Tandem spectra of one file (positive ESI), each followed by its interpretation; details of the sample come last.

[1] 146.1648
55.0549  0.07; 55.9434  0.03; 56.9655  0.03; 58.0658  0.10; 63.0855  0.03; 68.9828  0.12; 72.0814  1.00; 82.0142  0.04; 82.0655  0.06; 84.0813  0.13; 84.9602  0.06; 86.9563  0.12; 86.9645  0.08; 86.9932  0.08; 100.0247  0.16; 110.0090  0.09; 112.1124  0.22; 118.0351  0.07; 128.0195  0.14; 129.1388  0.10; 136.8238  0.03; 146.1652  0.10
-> Tentatively spermidine, NCCCCNCCCN (C7H19N3, [M+H]+). Likely class: Organonitrogen compounds. Estimated probability 0.65. Eluted at 1.9 min.
Annotated peaks: 55.0549: C4H7+ loss of C3H13N3; 58.0658: C3H8N+ loss of C4H12N2; 72.0814: C4H10N+ loss of C3H10N2; 129.1388: C7H17N2+ loss of NH3; 146.1652: C7H20N3+ precursor
Structure candidates for C7H19N3 [M+H]+, most likely first: spermidine, NCCCCNCCCN (65%); other (35%)

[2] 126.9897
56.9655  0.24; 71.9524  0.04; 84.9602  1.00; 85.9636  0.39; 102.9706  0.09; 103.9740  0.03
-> Likely inorganic or metal-containing ion. Estimated probability 0.80. Eluted at 1.9 min.

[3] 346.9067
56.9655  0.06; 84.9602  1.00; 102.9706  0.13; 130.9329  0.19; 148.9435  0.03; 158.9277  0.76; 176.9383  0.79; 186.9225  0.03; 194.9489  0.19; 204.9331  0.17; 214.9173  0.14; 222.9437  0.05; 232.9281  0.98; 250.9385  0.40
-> Likely inorganic or metal-containing ion. Estimated probability 0.80. Eluted at 1.9 min.

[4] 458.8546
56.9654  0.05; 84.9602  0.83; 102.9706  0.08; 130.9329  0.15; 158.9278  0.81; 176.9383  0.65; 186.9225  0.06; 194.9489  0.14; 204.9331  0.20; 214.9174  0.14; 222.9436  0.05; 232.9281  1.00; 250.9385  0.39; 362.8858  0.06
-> Likely inorganic or metal-containing ion. Estimated probability 0.80. Eluted at 1.9 min.

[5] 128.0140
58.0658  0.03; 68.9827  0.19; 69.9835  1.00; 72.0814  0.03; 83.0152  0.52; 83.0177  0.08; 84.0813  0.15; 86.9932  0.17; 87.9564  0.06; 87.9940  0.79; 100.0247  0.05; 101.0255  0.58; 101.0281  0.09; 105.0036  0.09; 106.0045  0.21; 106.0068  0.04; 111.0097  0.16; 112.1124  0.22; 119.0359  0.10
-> No confident match or formula. Eluted at 1.9 min.

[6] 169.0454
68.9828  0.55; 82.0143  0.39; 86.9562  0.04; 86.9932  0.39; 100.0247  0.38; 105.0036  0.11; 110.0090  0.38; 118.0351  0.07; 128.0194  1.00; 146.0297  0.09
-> Reads as magnesium adduct ion (MgC5H9N2O3+). Estimated probability 0.87. Eluted at 1.9 min.

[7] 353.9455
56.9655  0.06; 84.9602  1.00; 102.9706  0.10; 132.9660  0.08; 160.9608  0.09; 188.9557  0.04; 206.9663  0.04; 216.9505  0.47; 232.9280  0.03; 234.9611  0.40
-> Likely inorganic or metal-containing ion. Estimated probability 0.80. Eluted at 1.9 min.

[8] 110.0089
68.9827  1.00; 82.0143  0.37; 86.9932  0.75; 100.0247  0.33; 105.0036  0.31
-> Reads as magnesium adduct ion (MgC3H4NO2+). Estimated probability 0.97. Eluted at 1.9 min.

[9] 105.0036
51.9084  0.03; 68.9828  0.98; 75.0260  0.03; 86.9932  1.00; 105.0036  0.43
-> Likely inorganic or metal-containing ion. Estimated probability 0.80. Eluted at 1.9 min.

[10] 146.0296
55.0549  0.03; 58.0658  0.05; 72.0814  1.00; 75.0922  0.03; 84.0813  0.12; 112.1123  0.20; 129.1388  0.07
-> By mass alone: 58.0658 C3H8N+. Eluted at 1.9 min.

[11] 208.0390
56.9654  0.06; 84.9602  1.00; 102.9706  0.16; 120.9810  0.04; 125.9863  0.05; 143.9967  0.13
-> Likely inorganic or metal-containing ion. Estimated probability 0.80. Eluted at 2.0 min.

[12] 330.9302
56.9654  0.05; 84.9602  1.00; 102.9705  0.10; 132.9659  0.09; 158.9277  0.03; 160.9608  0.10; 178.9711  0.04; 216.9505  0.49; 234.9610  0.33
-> Likely inorganic or metal-containing ion. Estimated probability 0.80. Eluted at 2.0 min.

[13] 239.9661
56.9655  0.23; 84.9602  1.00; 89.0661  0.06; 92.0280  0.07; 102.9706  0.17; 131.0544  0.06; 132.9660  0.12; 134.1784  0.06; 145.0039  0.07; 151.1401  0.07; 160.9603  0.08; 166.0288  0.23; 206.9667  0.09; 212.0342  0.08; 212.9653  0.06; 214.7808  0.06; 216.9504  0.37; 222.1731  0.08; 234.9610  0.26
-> Likely inorganic or metal-containing ion. Estimated probability 0.80. Eluted at 2.0 min.

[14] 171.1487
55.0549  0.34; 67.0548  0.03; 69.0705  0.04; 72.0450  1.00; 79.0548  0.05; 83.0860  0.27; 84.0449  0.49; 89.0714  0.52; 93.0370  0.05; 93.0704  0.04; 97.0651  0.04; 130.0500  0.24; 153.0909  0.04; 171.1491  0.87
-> Ion C9H19N2O+, likely [M+H]+ of C9H18N2O; structure open. Estimated probability 0.90. Eluted at 2.2 min.
Annotated peaks: 55.0549: C4H7+ loss of C5H12N2O; 72.0450: C3H6NO+ loss of C6H13N; 79.0548: C6H7+ loss of C3H12N2O; 83.0860: C6H11+ loss of C3H8N2O; 84.0449: C4H6NO+ loss of C5H13N; 89.0714: C3H9N2O+ loss of C6H10; 93.0704: C7H9+ loss of C2H10N2O; 171.1491: C9H19N2O+ precursor

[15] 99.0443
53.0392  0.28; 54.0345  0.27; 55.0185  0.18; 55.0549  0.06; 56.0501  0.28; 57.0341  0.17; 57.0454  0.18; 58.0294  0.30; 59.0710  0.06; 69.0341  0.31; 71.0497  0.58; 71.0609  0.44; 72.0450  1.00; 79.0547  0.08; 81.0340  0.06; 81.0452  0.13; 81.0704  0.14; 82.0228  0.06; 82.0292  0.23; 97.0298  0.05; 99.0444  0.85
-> Ion C5H7O2+, likely [M+H]+ of C5H6O2; structure open. Eluted at 2.2 min.

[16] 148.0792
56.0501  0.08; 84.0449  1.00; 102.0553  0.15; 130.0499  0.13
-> Formula candidates: C6H14NOS+ (score 0.19, explains 55%). By mass alone: 56.0501 C3H6N+. Eluted at 2.3 min.

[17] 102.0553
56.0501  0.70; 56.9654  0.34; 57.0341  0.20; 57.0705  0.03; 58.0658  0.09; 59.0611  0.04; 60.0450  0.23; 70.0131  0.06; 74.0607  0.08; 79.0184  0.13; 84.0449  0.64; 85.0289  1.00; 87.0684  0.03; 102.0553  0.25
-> Ion C4H8NO2+, likely [M+H]+ of C4H7NO2; structure open. Estimated probability 0.73. Eluted at 2.3 min.
Annotated peaks: 56.0501: C3H6N+ loss of CH2O2; 57.0341: C3H5O+ loss of CH3NO; 58.0658: C3H8N+ loss of CO2; 60.0450: C2H6NO+ loss of C2H2O; 74.0607: C3H8NO+ loss of CO; 84.0449: C4H6NO+ loss of H2O; 85.0289: C4H5O2+ loss of NH3; 102.0553: C4H8NO2+ precursor
Structure candidates for C4H7NO2 [M+H]+, most likely first: Acetoacetamide, CC(=O)CC(N)=O (17%); other (83%)

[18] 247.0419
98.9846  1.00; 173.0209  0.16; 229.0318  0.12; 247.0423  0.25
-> Ion C7H12NaO8+, likely [M+Na]+ of C7H12O8; structure open. This scan alone may not settle the call. Estimated probability 0.88. Eluted at 2.3 min.
Annotated peaks: 229.0318: C7H10NaO7+ loss of H2O; 247.0423: C7H12NaO8+ precursor
Structure candidates for C7H12O8 [M+Na]+, most likely first: 2,3,4,5,6-pentahydroxy-7-oxoheptanoic acid, O=CC(O)C(O)C(O)C(O)C(O)C(=O)O (7%); 2,3-dihydroxy-3-(3,4,5-trihydroxyoxolan-2-yl)propanoic acid, O=C(O)C(O)C(O)C1OC(O)C(O)C1O (6%); 2,3,4,5-tetrahydroxyheptanedioic acid, O=C(O)CC(O)C(O)C(O)C(O)C(=O)O (4%); other (83%)

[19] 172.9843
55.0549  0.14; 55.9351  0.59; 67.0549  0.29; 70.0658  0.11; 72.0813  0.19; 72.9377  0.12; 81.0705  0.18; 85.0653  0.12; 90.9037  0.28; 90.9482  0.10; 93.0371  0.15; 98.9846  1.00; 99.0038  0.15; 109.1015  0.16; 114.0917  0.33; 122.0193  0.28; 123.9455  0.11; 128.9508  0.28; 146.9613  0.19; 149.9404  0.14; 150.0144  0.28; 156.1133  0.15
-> Likely inorganic or metal-containing ion. This scan alone may not settle the call. Estimated probability 0.78. Eluted at 2.5 min.

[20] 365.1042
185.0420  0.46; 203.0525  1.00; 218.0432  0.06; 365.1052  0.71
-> Ion C12H22NaO11+, likely [M+Na]+ of C12H22O11; structure open. Estimated probability 0.82. Eluted at 2.5 min.
Annotated peaks: 185.0420: C6H10NaO5+ loss of C6H12O6; 203.0525: C6H12NaO6+ loss of C6H10O5; 365.1052: C12H22NaO11+ precursor

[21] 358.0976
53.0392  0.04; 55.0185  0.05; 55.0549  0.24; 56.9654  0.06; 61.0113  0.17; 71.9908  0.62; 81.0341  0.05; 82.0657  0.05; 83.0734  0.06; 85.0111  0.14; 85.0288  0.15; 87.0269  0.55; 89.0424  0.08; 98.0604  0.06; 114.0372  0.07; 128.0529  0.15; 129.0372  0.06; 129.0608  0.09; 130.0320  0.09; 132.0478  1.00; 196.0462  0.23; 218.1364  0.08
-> [M+H]+ of C12H23NO7S2; a weak lead is CS(=O)CCCCC(=NO)SC1OC(CO)C(O)C(O)C1O or something close to it. Likely class: Organooxygen compounds. Estimated probability 0.55. Eluted at 2.6 min.
Annotated peaks: 53.0392: C4H5+; 55.0185: C3H3O+; 55.0549: C4H7+; 61.0113: C2H5S+; 71.9908: C2H2NS+; 81.0341: C5H5O+; 82.0657: C5H8N+; 85.0111: C4H5S+; 85.0288: C4H5O2+; 87.0269: C4H7S+; 89.0424: C4H9S+; 98.0604: C5H8NO+; 114.0372: C5H8NS+; 128.0529: C6H10NS+; 129.0372: C6H9OS+; 130.0320: C5H8NOS+; 132.0478: C5H10NOS+; 196.0462: C6H14NO2S2+ loss of C6H10O5
Structure candidates for C12H23NO7S2 [M+H]+, most likely first: CS(=O)CCCCC(=NO)SC1OC(CO)C(O)C(O)C1O (40%); other (60%)

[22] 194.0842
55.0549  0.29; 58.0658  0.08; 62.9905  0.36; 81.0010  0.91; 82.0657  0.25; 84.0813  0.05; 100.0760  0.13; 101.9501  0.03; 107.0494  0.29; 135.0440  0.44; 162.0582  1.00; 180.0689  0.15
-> Ion C7H16NO3S+, likely [M+H]+ of C7H15NO3S; structure open. Estimated probability 0.84. Eluted at 2.6 min.
Annotated peaks: 55.0549: C4H7+ loss of C3H9NO3S; 58.0658: C3H8N+ loss of C4H8O3S; 62.9905: CH3OS+ loss of C6H13NO2; 81.0010: CH5O2S+ loss of C6H11NO; 82.0657: C5H8N+ loss of C2H8O3S; 84.0813: C5H10N+ loss of C2H6O3S; 100.0760: C5H10NO+ loss of C2H6O2S; 107.0494: C7H7O+ loss of H9NO2S; 162.0582: C6H12NO2S+ loss of CH4O; 180.0689: C6H14NO3S+ loss of CH2

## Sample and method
Species: Arabidopsis thaliana
Instrument: Q Exactive
Genotype: wild type (Col)
Material: leaves
Treatment: wounding
Extract: methanol-water (1:1)
Method: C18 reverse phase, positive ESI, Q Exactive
Time: 6 h after wounding
Setting: far-red enriched light
Title: Athaliana WT mutant 0-6h positive mode
MassIVE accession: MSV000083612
